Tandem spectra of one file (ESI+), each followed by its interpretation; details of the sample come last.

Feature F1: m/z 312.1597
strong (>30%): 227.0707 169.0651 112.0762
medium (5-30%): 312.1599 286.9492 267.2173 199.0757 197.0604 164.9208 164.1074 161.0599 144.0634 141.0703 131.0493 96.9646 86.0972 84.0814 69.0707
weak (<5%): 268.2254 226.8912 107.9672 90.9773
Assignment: Assigned ions: 227.0707 C14H11O3+, 169.0651 C12H9O+, 112.0762 C6H10NO+. Tentatively Piperettine, O=C(C=CC=CC=Cc1ccc2c(c1)OCO2)N1CCCCC1 (C19H21NO3, [M+H]+). Likely class: Benzodioxoles. Confidence 0.69. Eluted at 77 s. Energy setting: 27.5.
Ranked candidates for C19H21NO3 [M+H]+: 69% Piperettine, O=C(C=CC=CC=Cc1ccc2c(c1)OCO2)N1CCCCC1 | 31% not listed

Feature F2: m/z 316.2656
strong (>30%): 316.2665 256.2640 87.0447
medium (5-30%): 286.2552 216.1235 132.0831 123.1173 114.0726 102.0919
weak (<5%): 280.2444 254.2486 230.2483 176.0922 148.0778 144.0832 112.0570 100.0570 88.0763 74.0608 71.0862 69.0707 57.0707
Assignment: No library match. No confident formula. Neutral losses: CH2O to 286.2552. Low-mass fragments fit 123.1173 C9H15+, 102.0919 C5H12NO+, 87.0447 C4H7O2+. The spectrum may be mixed. Eluted at 76 s. Energy setting: 27.5.

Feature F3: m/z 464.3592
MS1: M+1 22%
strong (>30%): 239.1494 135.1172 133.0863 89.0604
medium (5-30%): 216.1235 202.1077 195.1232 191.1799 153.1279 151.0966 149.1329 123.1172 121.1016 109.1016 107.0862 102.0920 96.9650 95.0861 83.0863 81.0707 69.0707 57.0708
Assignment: Tentative composition C24H50NO7+. The call may need more than this one scan. Confidence 0.81. Eluted at 79 s. Energy setting: 27.5.

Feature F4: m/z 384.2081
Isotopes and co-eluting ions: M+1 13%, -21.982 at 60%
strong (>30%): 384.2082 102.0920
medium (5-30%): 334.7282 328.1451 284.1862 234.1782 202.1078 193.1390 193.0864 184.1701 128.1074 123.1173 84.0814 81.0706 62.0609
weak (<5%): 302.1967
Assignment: Composition C18H32NaO7+; not identified further. What was isolated is the M+1 isotope of that ion. Eluted at 81 s. Energy setting: 27.5.

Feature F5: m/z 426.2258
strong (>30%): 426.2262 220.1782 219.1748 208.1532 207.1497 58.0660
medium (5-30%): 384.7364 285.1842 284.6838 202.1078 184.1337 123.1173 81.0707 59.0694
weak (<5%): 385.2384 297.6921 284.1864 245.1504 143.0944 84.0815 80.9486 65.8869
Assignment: Composition C23H33NNaO5+; not identified further. This ion alone may not settle the call. The spectrum may be mixed. Eluted at 81 s. Energy setting: 27.5.

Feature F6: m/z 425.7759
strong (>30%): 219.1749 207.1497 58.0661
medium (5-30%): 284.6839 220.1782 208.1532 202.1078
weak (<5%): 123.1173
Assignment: Reads as multiply charged ion. This ion alone may not settle the call. Confidence 0.90. The spectrum may be mixed. Eluted at 73 s. Energy setting: 27.5.

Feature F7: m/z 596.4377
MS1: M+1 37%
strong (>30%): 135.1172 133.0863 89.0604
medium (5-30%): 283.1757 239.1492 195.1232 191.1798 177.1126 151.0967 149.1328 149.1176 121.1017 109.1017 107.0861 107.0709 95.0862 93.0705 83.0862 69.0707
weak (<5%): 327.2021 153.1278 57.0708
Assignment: Peaks explained: 135.1172 C10H15+, 133.0863 C6H13O3+, 89.0604 C4H9O2+. Tentative composition C30H62NO10+. Confidence 0.52. Eluted at 75 s. Energy setting: 27.5.

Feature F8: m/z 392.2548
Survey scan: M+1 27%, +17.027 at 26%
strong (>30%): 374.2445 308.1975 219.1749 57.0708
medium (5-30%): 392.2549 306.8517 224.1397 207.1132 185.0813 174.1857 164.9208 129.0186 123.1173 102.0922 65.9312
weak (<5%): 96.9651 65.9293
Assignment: Ion C21H34N3O4+, likely [M+H]+ of C21H33N3O4; structure open. A better scan would help confirm this. Confidence 0.70. Eluted at 81 s. Energy setting: 27.5.
Ranked candidates for C21H33N3O4 [M+H]+: 12% CC(C)(C)C(=O)Nc1cc(NC(=O)C(C)(C)C)c(O)c(NC(=O)C(C)(C)C)c1 (in silico) | 88% not listed

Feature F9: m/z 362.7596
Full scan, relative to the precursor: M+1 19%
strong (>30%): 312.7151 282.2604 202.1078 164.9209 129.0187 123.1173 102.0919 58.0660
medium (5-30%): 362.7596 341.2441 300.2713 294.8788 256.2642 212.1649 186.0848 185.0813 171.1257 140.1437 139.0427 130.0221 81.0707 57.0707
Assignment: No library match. No confident formula. Low-mass fragments fit 129.0187 C5H5O4+, 123.1173 C9H15+, 102.0919 C5H12NO+. Eluted at 77 s. Energy setting: 27.5.

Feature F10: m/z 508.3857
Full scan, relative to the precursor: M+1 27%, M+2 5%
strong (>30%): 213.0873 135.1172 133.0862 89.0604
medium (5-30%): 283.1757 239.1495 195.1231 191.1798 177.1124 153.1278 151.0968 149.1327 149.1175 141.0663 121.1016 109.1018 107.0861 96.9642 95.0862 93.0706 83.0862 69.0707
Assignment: Assigned ions: 191.1798 C14H23+, 135.1172 C10H15+, 133.0862 C6H13O3+, 89.0604 C4H9O2+. Ion C26H54NO8+, likely [M+NH4]+ of C26H50O8; structure open. Confidence 0.77. Eluted at 84 s. Energy setting: 27.5.

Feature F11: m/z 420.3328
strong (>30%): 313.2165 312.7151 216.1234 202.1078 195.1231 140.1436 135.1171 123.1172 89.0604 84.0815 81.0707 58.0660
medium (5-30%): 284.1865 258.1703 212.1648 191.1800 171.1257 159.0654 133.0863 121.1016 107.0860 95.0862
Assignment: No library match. Formula candidates: C22H46NO6+ 0.67. Under C22H46NO6+: assigned ions: 216.1234 C10H18NO4+, 202.1078 C9H16NO4+, 135.1171 C10H15+, 123.1172 C9H15+. The spectrum may be mixed. Eluted at 82 s. Energy setting: 27.5.

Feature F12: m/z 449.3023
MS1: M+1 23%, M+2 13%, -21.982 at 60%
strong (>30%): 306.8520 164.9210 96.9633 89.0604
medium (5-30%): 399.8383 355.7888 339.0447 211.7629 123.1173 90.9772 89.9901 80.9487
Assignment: Tentative composition C28H42NaO3+. This ion alone may not settle the call. Some main peaks are unassigned, so the spectrum may be mixed. Eluted at 81 s. Energy setting: 27.5.

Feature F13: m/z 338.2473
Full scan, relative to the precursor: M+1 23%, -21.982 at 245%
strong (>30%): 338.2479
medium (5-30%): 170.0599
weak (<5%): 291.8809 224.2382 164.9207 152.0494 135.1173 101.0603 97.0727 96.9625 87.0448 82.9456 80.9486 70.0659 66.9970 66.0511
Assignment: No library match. No confident formula. Low-mass fragments fit 135.1173 C10H15+, 101.0603 C5H9O2+, 87.0448 C4H7O2+. Eluted at 79 s. Energy setting: 27.5.

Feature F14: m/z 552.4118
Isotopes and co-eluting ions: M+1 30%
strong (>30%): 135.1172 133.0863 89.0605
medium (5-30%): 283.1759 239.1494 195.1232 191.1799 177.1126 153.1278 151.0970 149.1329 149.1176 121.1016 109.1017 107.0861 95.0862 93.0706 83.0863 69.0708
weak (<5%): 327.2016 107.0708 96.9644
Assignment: Peaks explained: 195.1232 C8H19O5+, 191.1799 C14H23+, 135.1172 C10H15+, 133.0863 C6H13O3+, 107.0861 C8H11+, 89.0605 C4H9O2+. Tentative composition C28H58NO9+. Confidence 0.64. Eluted at 80 s. Energy setting: 27.5.

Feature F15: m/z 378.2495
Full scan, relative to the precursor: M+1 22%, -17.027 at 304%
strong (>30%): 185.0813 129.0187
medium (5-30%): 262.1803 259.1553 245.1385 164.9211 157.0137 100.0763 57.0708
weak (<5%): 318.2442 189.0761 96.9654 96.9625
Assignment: Likely Tributyl citrate, CCCCOC(=O)CC(O)(CC(=O)OCCCC)C(=O)OCCCC (C18H32O7, [M+NH4]+). Confidence 0.72. Eluted at 81 s. Energy setting: 27.5.
Ranked candidates for C18H32O7 [M+NH4]+: 72% Tributyl citrate, CCCCOC(=O)CC(O)(CC(=O)OCCCC)C(=O)OCCCC | 5% tris(2-methylpropyl) 2-hydroxypropane-1,2,3-tricarboxylate, CC(C)COC(=O)CC(O)(CC(=O)OCC(C)C)C(=O)OCC(C)C | 3% dibutyl 2-(1-butylperoxyethenyl)-2-hydroxybutanedioate, C=C(OOCCCC)C(O)(CC(=O)OCCCC)C(=O)OCCCC | 20% not listed

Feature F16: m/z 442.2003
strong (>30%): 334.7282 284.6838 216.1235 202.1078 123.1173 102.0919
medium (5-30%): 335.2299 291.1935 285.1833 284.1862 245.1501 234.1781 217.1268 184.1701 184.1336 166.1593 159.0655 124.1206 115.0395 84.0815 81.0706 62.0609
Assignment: Ion C23H33KNO5+, likely [M+K]+ of C23H33NO5; structure open. This ion alone may not settle the call. Confidence 0.81. The spectrum may be mixed. Eluted at 82 s. Energy setting: 27.5.

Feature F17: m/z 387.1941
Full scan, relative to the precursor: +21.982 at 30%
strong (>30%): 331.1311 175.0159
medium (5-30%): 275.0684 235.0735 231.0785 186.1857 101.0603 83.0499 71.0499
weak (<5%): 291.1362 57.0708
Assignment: Fragment formulas: 101.0603 C5H9O2+, 83.0499 C5H7O+. Tentative composition C21H27N2O5+. Eluted at 77 s. Energy setting: 27.5.

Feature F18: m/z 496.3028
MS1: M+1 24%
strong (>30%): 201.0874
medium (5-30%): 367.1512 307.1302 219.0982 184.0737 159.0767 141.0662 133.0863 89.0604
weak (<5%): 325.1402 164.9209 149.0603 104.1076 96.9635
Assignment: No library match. Formula candidates: C25H42N3O7+ 0.64. If right, neutral C25H41N3O7, [M+H]+. Under C25H42N3O7+: fragment formulas: 367.1512 C17H23N2O7+, 307.1302 C15H19N2O5+, 219.0982 C8H15N2O5+, 201.0874 C8H13N2O4+, 159.0767 C6H11N2O3+, 141.0662 C6H9N2O2+. Eluted at 78 s. Energy setting: 27.5.

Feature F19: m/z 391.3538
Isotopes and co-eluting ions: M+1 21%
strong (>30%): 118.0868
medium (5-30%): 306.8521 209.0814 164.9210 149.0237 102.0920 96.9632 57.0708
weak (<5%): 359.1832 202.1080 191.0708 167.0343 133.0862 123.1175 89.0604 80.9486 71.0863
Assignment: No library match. Formula candidates: C21H47N2O4+ 0.24. Low-mass fragments fit 118.0868 C5H12NO2+, 102.0920 C5H12NO+. Eluted at 74 s. Energy setting: 27.5.

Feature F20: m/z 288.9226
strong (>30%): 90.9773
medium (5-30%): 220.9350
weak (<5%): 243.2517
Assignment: Reads as inorganic or metal-containing ion. Confidence 0.80. Eluted at 81 s. Energy setting: 27.5.

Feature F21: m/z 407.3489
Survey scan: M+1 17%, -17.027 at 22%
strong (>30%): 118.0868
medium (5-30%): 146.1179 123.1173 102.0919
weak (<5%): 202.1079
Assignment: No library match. Formula candidates: C21H47N2O5+ 0.25. Low-mass fragments fit 123.1173 C9H15+, 118.0868 C5H12NO2+, 102.0919 C5H12NO+. Eluted at 78 s. Energy setting: 27.5.

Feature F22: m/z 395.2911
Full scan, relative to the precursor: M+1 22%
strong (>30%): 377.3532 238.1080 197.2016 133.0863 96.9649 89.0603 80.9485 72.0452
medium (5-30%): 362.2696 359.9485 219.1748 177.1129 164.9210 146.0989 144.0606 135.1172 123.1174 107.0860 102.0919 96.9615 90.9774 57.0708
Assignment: Reads as multiply charged ion. This ion alone may not settle the call. Confidence 0.90. Eluted at 76 s. Energy setting: 27.5.

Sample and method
Source: Homo sapiens
Instrument: Thermo Q Exactive Orbitrap
Study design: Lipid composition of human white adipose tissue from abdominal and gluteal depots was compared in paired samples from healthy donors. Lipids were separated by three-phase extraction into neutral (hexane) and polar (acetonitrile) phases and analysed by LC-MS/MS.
Sample: material: adipose tissue; extract: acetonitrile phase (polar lipids); clinical group: healthy; extraction phase: ACN; chromatography: Reversed phase; Thermo Accucore C18 (150 x 2.1mm,2.6um)
Project: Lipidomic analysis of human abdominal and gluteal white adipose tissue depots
